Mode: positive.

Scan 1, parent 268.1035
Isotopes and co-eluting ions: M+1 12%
59.004 2; 126.022 8; 136.062 100 C5H6N5+ (C5H8O4 lost)
Annotation: Tentative composition C10H14N5O4+. Estimated probability 0.86. It comes off at 525 s. CE 40.
Ranked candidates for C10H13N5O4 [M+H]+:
  2-(hydroxymethyl)-5-(2-imino-1H-purin-9-yl)oxolane-3,4-diol, N=c1nc2c(c[nH]1)ncn2C1OC(CO)C(O)C1O 14%
  Adenosine, Nc1ncnc2c1ncn2C1OC(CO)C(O)C1O 6%
  something else 80%

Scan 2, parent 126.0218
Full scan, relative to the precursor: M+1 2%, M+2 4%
60.968 6; 108.011 54 C2H6NO2S+ (H2O lost); 108.045 10; 126.022 100 precursor
Annotation: Ion C2H8NO3S+, likely [M+H]+ of C2H7NO3S; structure open. Estimated probability 0.83. It comes off at 535 s. CE 40.
Ranked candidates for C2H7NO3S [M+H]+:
  Taurine, NCCS(=O)(=O)O 48%
  something else 52%

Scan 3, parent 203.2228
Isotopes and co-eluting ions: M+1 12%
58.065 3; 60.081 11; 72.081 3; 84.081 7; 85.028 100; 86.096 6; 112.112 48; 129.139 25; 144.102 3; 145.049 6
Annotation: Ion formula C10H27N4+; adduct and structure open. Some main peaks are unassigned, so the spectrum may be mixed. It comes off at 515 s. CE 40.

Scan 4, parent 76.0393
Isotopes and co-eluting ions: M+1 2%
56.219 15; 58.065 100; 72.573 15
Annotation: Ion formula C2H6NO2+; adduct and structure open. A better scan would help confirm this. Some main peaks are unassigned, so the spectrum may be mixed. It comes off at 546 s. CE 40.

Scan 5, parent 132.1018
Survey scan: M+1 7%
51.791 3; 52.431 3; 55.257 3; 63.935 3; 66.933 3; 75.746 3; 86.096 100 C5H12N+ (CH2O2 lost); 113.511 3
Annotation: Ion C6H14NO2+, likely [M+H]+ of C6H13NO2; structure open. Likely class: Carboxylic acids and derivatives. Estimated probability 0.78. It comes off at 549 s. CE 40.
Ranked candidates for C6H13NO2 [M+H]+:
  Isoleucine, CCC(C)C(N)C(=O)O 30%
  Leucine, CC(C)CC(N)C(=O)O 6%
  something else 64%

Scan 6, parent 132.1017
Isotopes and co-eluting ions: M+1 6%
69.070 4; 86.096 100 C5H12N+ (CH2O2 lost); 132.102 2 precursor
Annotation: [M+H]+ of C6H13NO2; a weak lead is Isoleucine, CCC(C)C(N)C(=O)O or something close to it. Likely class: Carboxylic acids and derivatives. Estimated probability 0.53. It comes off at 537 s. CE 40.
Ranked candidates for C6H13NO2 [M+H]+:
  Isoleucine, CCC(C)C(N)C(=O)O 26%
  Leucine, CC(C)CC(N)C(=O)O 9%
  Norleucine, CCCCC(N)C(=O)O 3%
  something else 62%

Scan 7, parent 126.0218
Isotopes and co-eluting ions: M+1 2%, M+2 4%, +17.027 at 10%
79.518 5; 108.011 56 C2H6NO2S+ (H2O lost); 122.811 6; 126.022 100 precursor
Annotation: Ion C2H8NO3S+, likely [M+H]+ of C2H7NO3S; structure open. A better scan would help confirm this. Estimated probability 0.80. It comes off at 523 s. CE 40.
Ranked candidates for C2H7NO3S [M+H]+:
  Taurine, NCCS(=O)(=O)O 43%
  something else 57%

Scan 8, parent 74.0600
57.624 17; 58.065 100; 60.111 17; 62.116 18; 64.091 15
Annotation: Ion formula C3H8NO+; adduct and structure open. May be an in-source fragment. The spectrum may be mixed. It comes off at 522 s. CE 40.

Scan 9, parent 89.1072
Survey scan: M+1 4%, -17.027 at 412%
58.065 2; 72.044 4; 72.081 100 C4H10N+ (NH3 lost)
Annotation: Ion C4H13N2+, likely [M+H]+ of C4H12N2; structure open. Likely class: Organonitrogen compounds. Estimated probability 0.88. It comes off at 547 s. CE 40.
Ranked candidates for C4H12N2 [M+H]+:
  Putrescine, NCCCCN 45%
  something else 55%

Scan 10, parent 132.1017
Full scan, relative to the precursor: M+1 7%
69.070 4; 86.096 100 C5H12N+ (CH2O2 lost)
Annotation: Ion C6H14NO2+, likely [M+H]+ of C6H13NO2; structure open. Estimated probability 0.81. It comes off at 525 s. CE 40.
Ranked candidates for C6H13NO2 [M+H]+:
  Leucine, CC(C)CC(N)C(=O)O 32%
  Norleucine, CCCCC(N)C(=O)O 9%
  something else 59%

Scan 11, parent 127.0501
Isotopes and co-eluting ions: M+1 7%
50.009 3; 58.065 5; 78.869 3; 81.045 100 C4H5N2+ (CH2O2 lost); 82.065 13; 84.081 26; 86.060 3; 109.015 4; 110.061 5; 127.050 32 precursor
Annotation: Ion C5H7N2O2+, likely [M+H]+ of C5H6N2O2; structure open. A better scan would help confirm this. Estimated probability 0.92. It comes off at 537 s. CE 40.
Ranked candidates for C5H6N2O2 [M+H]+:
  4-imidazoleacetic acid, O=C(O)Cc1cnc[nH]1 38%
  something else 62%

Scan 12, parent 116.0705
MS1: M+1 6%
70.065 100 C4H8N+ pyrrolinium (proline/pyrrolidine immonium); 116.071 27 precursor
Annotation: Likely Proline, O=C(O)C1CCCN1 (C5H9NO2, [M+H]+). Likely class: Carboxylic acids and derivatives. A better scan would help confirm this. Estimated probability 0.86. It comes off at 528 s. CE 40.
Ranked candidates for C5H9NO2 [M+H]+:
  Proline, O=C(O)C1CCCN1 86%
  something else 14%

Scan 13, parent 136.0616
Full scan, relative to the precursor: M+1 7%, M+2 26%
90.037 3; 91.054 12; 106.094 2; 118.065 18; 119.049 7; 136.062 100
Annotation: Tentative composition C5H6N5+. It comes off at 518 s. CE 40.

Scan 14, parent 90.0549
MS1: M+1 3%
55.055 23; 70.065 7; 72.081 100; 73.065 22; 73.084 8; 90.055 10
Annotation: Ion formula C3H8NO2+; adduct and structure open. Some main peaks are unassigned, so the spectrum may be mixed. It comes off at 540 s. CE 40.

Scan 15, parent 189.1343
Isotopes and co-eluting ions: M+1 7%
60.056 34; 70.065 100 C4H8N+ (C3H9N3O2 lost); 72.081 5 C4H10N+ (C3H7N3O2 lost); 84.081 8 C5H10N+ (C2H7N3O2 lost); 86.097 7 C5H12N+ (C2H5N3O2 lost); 100.075 2; 112.087 9 C5H10N3+ (C2H7NO2 lost); 126.091 7; 130.086 45 C6H12NO2+ (CH5N3 lost); 151.104 2; 172.108 11 C7H14N3O2+ (NH3 lost); 189.134 12 precursor
Annotation: [M+H]+ of C7H16N4O2; probably Arginine methyl ester, COC(=O)C(N)CCCN=C(N)N or a near isomer. Likely class: Carboxylic acids and derivatives. Estimated probability 0.81. It comes off at 545 s. CE 40.

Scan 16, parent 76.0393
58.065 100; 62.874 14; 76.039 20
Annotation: Tentative composition C2H6NO2+. A better scan would help confirm this. Some main peaks are unassigned, so the spectrum may be mixed. It comes off at 533 s. CE 40.

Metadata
Organism: Mus musculus
MS platform: Thermo Q Exactive Orbitrap
Preparation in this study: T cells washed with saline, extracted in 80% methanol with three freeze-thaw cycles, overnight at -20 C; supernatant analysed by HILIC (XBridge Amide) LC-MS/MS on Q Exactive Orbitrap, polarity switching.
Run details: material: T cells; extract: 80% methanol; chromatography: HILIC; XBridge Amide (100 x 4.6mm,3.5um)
